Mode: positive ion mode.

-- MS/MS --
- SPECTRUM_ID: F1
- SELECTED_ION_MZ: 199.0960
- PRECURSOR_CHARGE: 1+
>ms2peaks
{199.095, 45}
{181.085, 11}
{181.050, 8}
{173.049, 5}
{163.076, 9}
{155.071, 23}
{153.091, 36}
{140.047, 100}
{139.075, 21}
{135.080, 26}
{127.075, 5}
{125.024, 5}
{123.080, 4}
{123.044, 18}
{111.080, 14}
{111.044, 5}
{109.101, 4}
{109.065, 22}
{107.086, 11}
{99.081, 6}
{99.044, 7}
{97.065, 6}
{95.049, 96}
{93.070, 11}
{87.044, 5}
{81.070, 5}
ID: Tentative composition C10H15O4+. A better scan would help confirm this. Confidence 0.51. tR 59 s.

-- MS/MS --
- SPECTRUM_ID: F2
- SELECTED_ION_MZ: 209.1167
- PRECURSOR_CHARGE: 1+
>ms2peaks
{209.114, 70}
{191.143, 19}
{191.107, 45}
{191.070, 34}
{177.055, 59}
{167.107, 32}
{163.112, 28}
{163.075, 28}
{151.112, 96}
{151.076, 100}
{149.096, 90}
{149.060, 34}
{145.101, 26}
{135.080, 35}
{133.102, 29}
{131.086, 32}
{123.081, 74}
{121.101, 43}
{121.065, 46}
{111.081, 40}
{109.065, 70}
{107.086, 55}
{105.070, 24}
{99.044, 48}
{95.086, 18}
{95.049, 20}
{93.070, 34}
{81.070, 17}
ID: Mass differences fit H2O to 191.107, C2H2O to 167.107, CH2O2 to 163.112, C2H4O2 to 149.096. Fragments with one fitting formula: 151.112 C10H15O+, 151.076 C9H11O2+, 149.096 C10H13O+. tR 59 s.

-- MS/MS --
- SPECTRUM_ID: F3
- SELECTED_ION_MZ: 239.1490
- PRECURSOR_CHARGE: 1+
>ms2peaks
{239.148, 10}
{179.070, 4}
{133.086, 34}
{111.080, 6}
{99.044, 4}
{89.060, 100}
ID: Fragments: 133.086 C6H13O3+, 111.080 C7H11O+, 99.044 C5H7O2+, 89.060 C4H9O2+. Likely pentaethylene glycol, OCCOCCOCCOCCOCCO (C10H22O6, [M+H]+). Confidence 0.85. tR 61 s.
Candidates for C10H22O6 [M+H]+, with the chance of each: 0.85 pentaethylene glycol, OCCOCCOCCOCCOCCO; 0.15 something else

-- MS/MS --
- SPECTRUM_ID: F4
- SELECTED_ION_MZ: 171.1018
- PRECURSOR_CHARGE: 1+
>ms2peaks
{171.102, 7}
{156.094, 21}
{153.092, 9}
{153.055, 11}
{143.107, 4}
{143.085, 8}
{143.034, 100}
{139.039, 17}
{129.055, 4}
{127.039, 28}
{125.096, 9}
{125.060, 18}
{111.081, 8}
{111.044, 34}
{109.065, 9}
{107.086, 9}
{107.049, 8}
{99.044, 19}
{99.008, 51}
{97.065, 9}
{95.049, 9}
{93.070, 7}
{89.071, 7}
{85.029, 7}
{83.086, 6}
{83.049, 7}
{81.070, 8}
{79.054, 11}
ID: Fragments: 111.044 C6H7O2+, 99.008 C4H3O3+. Likely formula C9H14O3 ([M+H]+, ion C9H15O3+). Confidence 0.82. tR 62 s.
Candidates for C9H14O3 [M+H]+, with the chance of each: 0.16 4-hydroxybut-2-enyl 2-methylbut-2-enoate, CC=C(C)C(=O)OCC=CCO; 0.07 4-hydroxybut-2-enyl 3-methylbut-2-enoate, CC(C)=CC(=O)OCC=CCO; 0.04 2-(Diethoxymethyl)furan, CCOC(OCC)c1ccco1; 0.73 something else

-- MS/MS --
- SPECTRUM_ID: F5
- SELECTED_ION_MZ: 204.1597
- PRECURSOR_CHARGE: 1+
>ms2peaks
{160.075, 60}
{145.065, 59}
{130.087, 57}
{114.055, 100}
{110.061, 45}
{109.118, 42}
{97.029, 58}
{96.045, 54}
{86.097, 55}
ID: Peaks explained: 130.087 C6H12NO2+, 97.029 C5H5O2+, 86.097 C5H12N+. Tentative composition C10H22NO3+. Confidence 0.73. tR 62 s.
Candidates for C10H21NO3 [M+H]+, with the chance of each: 0.20 tert-butyl N-(5-hydroxypentyl)carbamate, CC(C)(C)OC(=O)NCCCCCO; 0.80 something else

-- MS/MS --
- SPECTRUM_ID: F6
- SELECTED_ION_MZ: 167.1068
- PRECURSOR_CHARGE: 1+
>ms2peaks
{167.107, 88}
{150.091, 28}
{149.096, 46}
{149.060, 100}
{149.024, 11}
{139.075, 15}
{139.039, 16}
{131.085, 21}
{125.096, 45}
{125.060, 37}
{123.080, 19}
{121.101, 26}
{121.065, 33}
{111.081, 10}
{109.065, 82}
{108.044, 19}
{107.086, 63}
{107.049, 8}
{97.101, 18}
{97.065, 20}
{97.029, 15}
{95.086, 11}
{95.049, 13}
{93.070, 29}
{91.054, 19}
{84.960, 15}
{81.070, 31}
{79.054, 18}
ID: Fragments: 109.065 C7H9O+, 107.086 C8H11+. Composition C10H15O2+; not identified further. Confidence 1.00. tR 63 s.

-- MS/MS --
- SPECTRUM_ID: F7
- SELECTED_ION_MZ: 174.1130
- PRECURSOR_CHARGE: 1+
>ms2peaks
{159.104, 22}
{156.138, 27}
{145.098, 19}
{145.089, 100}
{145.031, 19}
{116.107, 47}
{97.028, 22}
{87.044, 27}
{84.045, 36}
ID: Main product ions: 116.107 C6H14NO+, 84.045 C4H6NO+. Tentative composition C8H16NO3+. tR 63 s.

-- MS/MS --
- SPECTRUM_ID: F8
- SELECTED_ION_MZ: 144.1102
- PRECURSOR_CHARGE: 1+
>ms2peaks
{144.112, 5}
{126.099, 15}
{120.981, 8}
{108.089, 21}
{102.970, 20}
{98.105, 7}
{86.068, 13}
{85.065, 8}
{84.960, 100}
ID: Composition C8H15O2+; not identified further. The selected precursor is its M+1 isotope peak. tR 64 s.

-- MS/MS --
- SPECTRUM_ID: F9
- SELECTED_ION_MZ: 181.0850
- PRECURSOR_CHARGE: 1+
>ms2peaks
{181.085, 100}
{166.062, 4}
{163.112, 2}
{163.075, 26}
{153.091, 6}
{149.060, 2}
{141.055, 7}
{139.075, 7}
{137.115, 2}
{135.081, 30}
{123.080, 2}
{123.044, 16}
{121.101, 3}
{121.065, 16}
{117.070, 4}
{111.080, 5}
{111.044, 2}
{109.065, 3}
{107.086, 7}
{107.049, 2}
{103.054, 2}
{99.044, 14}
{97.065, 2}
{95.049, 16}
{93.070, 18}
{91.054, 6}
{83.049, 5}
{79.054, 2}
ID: Mass differences fit H2O to 163.075, CH2O2 to 135.081, C2H4O2 to 121.065, C2H2O3 to 107.086. Fragments with one fitting formula: 135.081 C9H11O+, 121.065 C8H9O+, 93.070 C7H9+. tR 65 s.

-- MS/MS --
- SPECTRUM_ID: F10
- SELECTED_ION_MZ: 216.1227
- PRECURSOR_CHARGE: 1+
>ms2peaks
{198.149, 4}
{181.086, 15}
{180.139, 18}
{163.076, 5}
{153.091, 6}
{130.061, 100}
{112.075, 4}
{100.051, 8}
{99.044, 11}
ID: Tentative composition C10H18NO4+. A better scan would help confirm this. tR 66 s.

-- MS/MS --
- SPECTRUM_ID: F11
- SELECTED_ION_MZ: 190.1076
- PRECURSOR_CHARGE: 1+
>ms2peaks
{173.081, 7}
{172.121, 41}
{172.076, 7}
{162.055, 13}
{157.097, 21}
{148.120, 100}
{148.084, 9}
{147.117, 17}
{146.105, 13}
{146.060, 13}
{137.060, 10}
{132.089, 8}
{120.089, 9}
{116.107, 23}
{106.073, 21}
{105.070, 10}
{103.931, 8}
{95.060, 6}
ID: Tentative composition C8H16NO4+. A better scan would help confirm this. tR 66 s.

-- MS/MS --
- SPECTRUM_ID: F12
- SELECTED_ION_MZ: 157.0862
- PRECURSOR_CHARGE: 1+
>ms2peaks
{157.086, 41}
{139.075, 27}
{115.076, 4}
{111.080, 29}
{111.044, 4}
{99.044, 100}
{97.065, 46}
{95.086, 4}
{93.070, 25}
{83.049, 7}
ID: Composition C8H13O3+; not identified further. A better scan would help confirm this. Confidence 0.98. tR 67 s.

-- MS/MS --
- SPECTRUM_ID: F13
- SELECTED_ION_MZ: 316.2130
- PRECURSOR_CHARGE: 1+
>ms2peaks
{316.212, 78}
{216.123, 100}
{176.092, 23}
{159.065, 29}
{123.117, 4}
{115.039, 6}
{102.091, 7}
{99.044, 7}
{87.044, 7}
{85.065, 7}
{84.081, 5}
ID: Fragments: 216.123 C10H18NO4+, 176.092 C7H14NO4+, 159.065 C7H11O4+, 87.044 C4H7O2+. Tentatively COC(=O)CCC(=O)OCCN1C(C)(C)CC(O)CC1(C)C (C16H29NO5, [M+H]+). Confidence 0.66. tR 69 s.
Candidates for C16H29NO5 [M+H]+, with the chance of each: 0.66 COC(=O)CCC(=O)OCCN1C(C)(C)CC(O)CC1(C)C; 0.06 C=C(CC(=O)OC)OOCCN1C(C)(C)CC(O)CC1(C)C; 0.03 COC(=O)CCC(=O)OCCN1C(C)(C)CCC(O)C1(C)C; 0.25 something else

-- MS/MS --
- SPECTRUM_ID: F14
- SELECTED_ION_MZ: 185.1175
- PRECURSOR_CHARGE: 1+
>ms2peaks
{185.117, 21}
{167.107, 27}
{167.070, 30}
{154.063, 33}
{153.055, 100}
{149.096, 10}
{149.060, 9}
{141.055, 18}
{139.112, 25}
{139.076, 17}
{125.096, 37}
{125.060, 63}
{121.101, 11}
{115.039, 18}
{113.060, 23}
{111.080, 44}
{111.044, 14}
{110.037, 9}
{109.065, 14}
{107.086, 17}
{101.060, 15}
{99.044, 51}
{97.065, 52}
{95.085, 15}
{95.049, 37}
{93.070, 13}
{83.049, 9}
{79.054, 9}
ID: Fragments: 125.060 C7H9O2+, 97.065 C6H9O+. Likely formula C10H16O3 ([M+H]+, ion C10H17O3+). Confidence 0.86. tR 69 s.

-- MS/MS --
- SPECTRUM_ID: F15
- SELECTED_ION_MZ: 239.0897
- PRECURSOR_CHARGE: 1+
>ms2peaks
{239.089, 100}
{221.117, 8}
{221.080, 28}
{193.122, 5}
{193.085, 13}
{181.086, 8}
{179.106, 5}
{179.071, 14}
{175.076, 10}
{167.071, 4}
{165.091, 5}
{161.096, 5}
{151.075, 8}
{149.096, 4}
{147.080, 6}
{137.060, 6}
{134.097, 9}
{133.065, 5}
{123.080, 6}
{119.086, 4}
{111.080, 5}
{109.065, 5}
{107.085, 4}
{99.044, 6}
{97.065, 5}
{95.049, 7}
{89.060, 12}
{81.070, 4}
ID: Assigned ions: 181.086 C10H13O3+, 179.071 C10H11O3+, 151.075 C9H11O2+, 147.080 C10H11O+, 95.049 C6H7O+, 89.060 C4H9O2+. Likely formula C10H16O5 ([M+Na]+, ion C10H16NaO5+). Confidence 0.90. tR 70 s.

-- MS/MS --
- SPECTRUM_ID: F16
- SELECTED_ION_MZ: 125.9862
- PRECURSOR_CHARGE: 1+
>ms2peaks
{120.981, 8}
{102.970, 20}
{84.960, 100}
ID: Reads as calcium adduct ion (CaC3H4NO2+). Confidence 0.65. tR 83 s.

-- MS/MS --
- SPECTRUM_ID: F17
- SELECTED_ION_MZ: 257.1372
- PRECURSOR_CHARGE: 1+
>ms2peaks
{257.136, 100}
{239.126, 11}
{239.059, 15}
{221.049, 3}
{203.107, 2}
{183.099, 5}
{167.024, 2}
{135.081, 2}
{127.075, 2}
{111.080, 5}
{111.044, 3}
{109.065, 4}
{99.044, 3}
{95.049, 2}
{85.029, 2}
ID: Fragments: 239.126 C11H20NaO4+, 183.099 C8H16NaO3+, 111.080 C7H11O+, 109.065 C7H9O+. Tentative composition C11H22NaO5+. Confidence 0.71. tR 87 s.

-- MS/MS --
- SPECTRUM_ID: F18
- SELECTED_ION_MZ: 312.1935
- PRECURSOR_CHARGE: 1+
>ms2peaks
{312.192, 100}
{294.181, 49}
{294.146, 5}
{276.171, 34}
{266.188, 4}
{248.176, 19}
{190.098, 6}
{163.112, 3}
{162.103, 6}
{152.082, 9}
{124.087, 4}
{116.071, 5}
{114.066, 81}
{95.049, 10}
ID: Fragments with one fitting formula: 152.082 C7H10N3O+, 114.066 C4H8N3O+, 95.049 C6H7O+. tR 89 s.

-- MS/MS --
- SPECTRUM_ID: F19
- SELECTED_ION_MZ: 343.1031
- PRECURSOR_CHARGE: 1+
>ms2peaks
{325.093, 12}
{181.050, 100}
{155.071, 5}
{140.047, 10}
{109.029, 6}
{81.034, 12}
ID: Tentatively COc1cc(C(=O)OCC2OC(O)C(O)C(O)C2O)cc(OC)c1O or a related isomer (C15H20O10, [M+H-H2O]+). Confidence 0.59. tR 95 s.
Candidates for C15H20O10 [M+H-H2O]+, with the chance of each: 0.59 COc1cc(C(=O)OCC2OC(O)C(O)C(O)C2O)cc(OC)c1O; 0.05 Benzoic acid + 1O, 2MeO, O-Hex, COc1cc(C(=O)OC2OC(CO)C(O)C(O)C2O)cc(OC)c1O; 0.36 something else

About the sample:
Source given for the study: Homo sapiens
Acquired on: Q Exactive
This injection: material: surface swab; setting: house; extract: ethanol
Data set: Homechem LCMS data
